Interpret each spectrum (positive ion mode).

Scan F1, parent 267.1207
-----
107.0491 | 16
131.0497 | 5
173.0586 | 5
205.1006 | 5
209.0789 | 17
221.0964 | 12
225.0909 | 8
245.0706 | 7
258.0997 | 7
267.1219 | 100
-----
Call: Tentative composition C12H20NaO5+. Another ion of the same compound would help confirm this. Retention 3.3 min.

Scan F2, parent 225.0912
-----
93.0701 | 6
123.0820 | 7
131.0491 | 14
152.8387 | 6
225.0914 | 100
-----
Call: Likely formula C15H12O2 ([M+H]+, ion C15H13O2+). Retention 3.3 min.
Chance of each structure for C15H12O2 [M+H]+: 4'-Hydroxychalcone, O=C(C=Cc1ccccc1)c1ccc(O)cc1 (0.27); phenyl (E)-3-phenylprop-2-enoate, O=C(C=Cc1ccccc1)Oc1ccccc1 (0.04); not listed (0.69)
Peak assignments: 93.0701 C7H9+ (C8H4O2 lost); 131.0491 C9H7O+ (C6H6O lost); 225.0914 C15H13O2+ precursor

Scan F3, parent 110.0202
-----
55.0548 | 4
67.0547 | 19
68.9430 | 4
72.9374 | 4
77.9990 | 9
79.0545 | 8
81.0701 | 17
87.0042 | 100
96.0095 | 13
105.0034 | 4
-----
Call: Reads as magnesium adduct ion (MgC2H4N3O+). A better scan would help confirm this. Retention 3.3 min.

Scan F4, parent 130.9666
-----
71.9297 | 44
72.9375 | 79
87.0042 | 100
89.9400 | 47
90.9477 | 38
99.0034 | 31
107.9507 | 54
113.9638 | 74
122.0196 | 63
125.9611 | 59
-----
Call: Reads as iron adduct ion (FeC2H5NO2+). Retention 3.3 min.

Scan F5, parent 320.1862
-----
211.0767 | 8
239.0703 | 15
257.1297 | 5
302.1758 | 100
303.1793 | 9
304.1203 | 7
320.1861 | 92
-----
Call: Likely formula C18H25NO4 ([M+H]+, ion C18H26NO4+). Retention 3.3 min.
Peak assignments: 302.1758 C18H24NO3+ (H2O lost); 320.1861 C18H26NO4+ precursor

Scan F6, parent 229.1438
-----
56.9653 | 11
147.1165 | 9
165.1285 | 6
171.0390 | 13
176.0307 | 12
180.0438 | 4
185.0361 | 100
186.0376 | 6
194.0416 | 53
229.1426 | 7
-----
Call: Tentative composition C12H21O4+. Another ion of the same compound would help confirm this. Some main peaks are unassigned, so the spectrum may be mixed. Retention 3.4 min.

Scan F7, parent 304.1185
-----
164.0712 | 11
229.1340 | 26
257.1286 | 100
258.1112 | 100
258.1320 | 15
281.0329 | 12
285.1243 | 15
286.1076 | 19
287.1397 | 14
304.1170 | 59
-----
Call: Losses from the precursor: H2O to 286.1076. Retention 3.4 min.

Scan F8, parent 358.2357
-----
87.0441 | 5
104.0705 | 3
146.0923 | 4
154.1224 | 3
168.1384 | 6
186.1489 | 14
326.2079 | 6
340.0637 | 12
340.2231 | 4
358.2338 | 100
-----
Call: Fragments with one fitting formula: 168.1384 C10H18NO+, 154.1224 C9H16NO+, 146.0923 C5H12N3O2+, 104.0705 C4H10NO2+, 87.0441 C4H7O2+. Retention 3.4 min.

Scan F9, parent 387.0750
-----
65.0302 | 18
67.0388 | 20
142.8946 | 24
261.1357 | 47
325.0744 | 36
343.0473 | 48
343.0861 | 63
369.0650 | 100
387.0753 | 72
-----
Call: Losses from the precursor: H2O to 369.0650, CO2 to 343.0861. Retention 3.4 min.

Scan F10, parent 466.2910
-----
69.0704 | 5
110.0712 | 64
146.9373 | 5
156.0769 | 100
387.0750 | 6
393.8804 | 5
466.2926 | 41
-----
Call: Likely formula C24H39N3O6 ([M+H]+, ion C24H40N3O6+). Class: Carboxylic acids and derivatives. A better scan would help confirm this. Retention 3.4 min.
Peak assignments: 69.0704 C5H9+; 110.0712 C5H8N3+; 156.0769 C6H10N3O2+; 466.2926 C24H40N3O6+ precursor

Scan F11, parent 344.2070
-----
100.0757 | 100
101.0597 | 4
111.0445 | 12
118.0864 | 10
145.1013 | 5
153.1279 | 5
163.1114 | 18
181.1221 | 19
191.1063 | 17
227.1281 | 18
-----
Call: Likely formula C17H29NO6 ([M+H]+, ion C17H30NO6+). Retention 3.4 min.
Peak assignments: 100.0757 C5H10NO+; 101.0597 C5H9O2+; 111.0445 C6H7O2+; 118.0864 C5H12NO2+; 145.1013 C11H13+ (C6H17NO6 lost); 153.1279 C10H17O+ (C7H13NO5 lost); 163.1114 C11H15O+ (C6H15NO5 lost); 181.1221 C11H17O2+ (C6H13NO4 lost); 227.1281 C12H19O4+ (C5H11NO2 lost)

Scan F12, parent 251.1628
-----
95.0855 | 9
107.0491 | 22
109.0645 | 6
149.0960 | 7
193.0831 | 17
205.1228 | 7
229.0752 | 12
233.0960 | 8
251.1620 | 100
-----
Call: Likely formula C13H24O3 ([M+Na]+, ion C13H24NaO3+). A better scan would help confirm this. Retention 3.4 min.
Chance of each structure for C13H24O3 [M+Na]+: CC1CCC(C(C)C)C2(C1)OCC(CO)O2 (0.40); methyl (2R,3S)-3-nonyloxirane-2-carboxylate, CCCCCCCCCC1OC1C(=O)OC (0.03); not listed (0.57)
Peak assignments: 95.0855 C7H11+ (C6H13NaO3 lost); 107.0491 C7H7O+ (C6H17NaO2 lost); 109.0645 C7H9O+ (C6H15NaO2 lost); 149.0960 C10H13O+ (C3H11NaO2 lost); 193.0831 C9H14NaO3+ (C4H10 lost); 251.1620 C13H24NaO3+ precursor

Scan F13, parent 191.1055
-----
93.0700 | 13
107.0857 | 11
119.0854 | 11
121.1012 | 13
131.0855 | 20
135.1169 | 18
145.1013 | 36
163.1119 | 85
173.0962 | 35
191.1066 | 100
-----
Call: Losses from the precursor: H2O to 173.0962, CO to 163.1119, CH2O2 to 145.1013, C2H4O2 to 131.0855. Fragments with one fitting formula: 163.1119 C11H15O+, 145.1013 C11H13+, 135.1169 C10H15+, 131.0855 C10H11+, 121.1012 C9H13+, 119.0854 C9H11+, 107.0857 C8H11+, 93.0700 C7H9+. Retention 3.5 min.

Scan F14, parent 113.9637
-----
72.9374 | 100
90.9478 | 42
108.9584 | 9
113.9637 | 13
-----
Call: Reads as iron adduct ion (FeC2H4NO+). Retention 3.5 min.

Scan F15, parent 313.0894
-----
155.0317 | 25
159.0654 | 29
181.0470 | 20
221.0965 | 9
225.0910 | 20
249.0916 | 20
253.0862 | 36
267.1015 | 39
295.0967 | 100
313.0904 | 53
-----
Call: Likely formula C12H18O8 ([M+Na]+, ion C12H18NaO8+). Some main peaks are unassigned, so the spectrum may be mixed. Retention 3.5 min.

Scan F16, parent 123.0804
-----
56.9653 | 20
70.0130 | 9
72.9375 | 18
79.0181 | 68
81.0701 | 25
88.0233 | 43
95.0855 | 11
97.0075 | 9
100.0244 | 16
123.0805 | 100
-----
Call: Likely formula C8H10O ([M+H]+, ion C8H11O+). Retention 3.5 min.

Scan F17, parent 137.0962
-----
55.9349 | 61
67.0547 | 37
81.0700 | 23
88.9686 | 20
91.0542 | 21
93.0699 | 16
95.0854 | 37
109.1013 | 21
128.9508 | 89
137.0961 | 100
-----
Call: Ion formula C9H13O+; adduct and structure open. Retention 3.5 min.
Peak assignments: 67.0547 C5H7+ (C4H6O lost); 81.0700 C6H9+ (C3H4O lost); 91.0542 C7H7+ (C2H6O lost); 93.0699 C7H9+ (C2H4O lost); 95.0854 C7H11+ (C2H2O lost); 109.1013 C8H13+ (CO lost); 137.0961 C9H13O+ precursor

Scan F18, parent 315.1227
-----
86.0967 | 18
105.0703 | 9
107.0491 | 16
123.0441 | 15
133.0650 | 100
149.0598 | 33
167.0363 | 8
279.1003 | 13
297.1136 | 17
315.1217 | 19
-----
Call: Fragments with one fitting formula: 123.0441 C7H7O2+, 107.0491 C7H7O+, 105.0703 C8H9+, 86.0967 C5H12N+. Retention 3.5 min.

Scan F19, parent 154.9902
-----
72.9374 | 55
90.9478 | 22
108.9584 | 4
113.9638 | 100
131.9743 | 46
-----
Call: Reads as inorganic or metal-containing ion. Retention 3.6 min.

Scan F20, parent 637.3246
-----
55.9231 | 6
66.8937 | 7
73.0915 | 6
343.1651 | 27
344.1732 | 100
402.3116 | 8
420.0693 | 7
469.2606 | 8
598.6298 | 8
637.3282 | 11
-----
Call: Tentative composition C34H45N4O8+. Another ion of the same compound would help confirm this. Retention 3.6 min.
Peak assignments: 343.1651 C19H23N2O4+; 344.1732 C19H24N2O4+•; 402.3116 C24H40N3O2+; 469.2606 C29H33N4O2+ (C5H12O6 lost); 637.3282 C34H45N4O8+ precursor

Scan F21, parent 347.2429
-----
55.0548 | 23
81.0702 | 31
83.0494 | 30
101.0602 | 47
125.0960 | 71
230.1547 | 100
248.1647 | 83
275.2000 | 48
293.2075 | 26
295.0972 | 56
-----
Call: Tentative composition C18H35O6+. A better scan would help confirm this. Retention 3.6 min.

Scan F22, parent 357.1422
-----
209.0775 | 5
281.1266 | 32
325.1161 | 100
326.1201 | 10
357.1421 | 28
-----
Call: Likely formula C17H22N2O5 ([M+Na]+, ion C17H22N2NaO5+). Class: Carboxylic acids and derivatives. Retention 3.6 min.
Peak assignments: 281.1266 C15H18N2NaO2+ (C2H4O3 lost); 325.1161 C16H18N2NaO4+ (CH4O lost); 357.1421 C17H22N2NaO5+ precursor

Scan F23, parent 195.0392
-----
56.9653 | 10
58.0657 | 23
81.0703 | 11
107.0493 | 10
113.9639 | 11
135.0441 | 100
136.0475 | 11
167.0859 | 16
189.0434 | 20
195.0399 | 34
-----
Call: No confident match or formula. Retention 3.6 min.

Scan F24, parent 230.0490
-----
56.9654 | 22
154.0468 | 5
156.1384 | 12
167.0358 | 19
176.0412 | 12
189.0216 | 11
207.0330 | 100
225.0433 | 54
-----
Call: Reads as siloxane background ion. Retention 3.6 min.

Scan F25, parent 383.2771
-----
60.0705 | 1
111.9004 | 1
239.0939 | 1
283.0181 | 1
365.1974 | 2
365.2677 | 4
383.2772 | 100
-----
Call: Tentative composition C20H40NaO5+. A better scan would help confirm this. Retention 3.6 min.

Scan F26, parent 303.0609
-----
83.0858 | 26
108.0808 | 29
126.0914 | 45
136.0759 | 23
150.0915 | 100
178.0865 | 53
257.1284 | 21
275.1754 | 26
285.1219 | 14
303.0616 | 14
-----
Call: Fragments with one fitting formula: 136.0759 C8H10NO+, 83.0858 C6H11+. Retention 3.6 min.

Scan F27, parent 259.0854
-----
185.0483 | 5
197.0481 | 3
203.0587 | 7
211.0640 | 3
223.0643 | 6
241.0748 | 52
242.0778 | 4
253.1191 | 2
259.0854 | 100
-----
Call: Reads as metal adduct ion. Retention 3.7 min.

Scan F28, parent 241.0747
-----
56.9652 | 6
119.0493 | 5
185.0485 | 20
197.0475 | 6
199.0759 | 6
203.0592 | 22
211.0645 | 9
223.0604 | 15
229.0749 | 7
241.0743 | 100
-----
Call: Losses from the precursor: CH2O to 211.0645. Retention 3.7 min.

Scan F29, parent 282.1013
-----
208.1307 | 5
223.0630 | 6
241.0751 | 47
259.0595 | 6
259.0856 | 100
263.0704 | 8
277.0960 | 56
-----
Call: Reads as metal adduct ion. Retention 3.7 min.

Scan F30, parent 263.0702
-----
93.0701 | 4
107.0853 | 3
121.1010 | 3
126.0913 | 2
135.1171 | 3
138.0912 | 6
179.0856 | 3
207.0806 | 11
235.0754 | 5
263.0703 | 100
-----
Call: Tentative composition C17H11O3+. A better scan would help confirm this. Retention 3.7 min.

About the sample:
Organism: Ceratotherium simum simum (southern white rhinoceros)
Instrument: Q Exactive
Sample: method: C18 reverse phase, positive ESI, Q Exactive; sex: female; setting: zoo; health: healthy; extract: methanol-water (1:1); latitude and longitude as deposited: 32.88 N, 117.23 W; material: feces
Project: SD Zoo - Rhino fecal samples 2019
Repository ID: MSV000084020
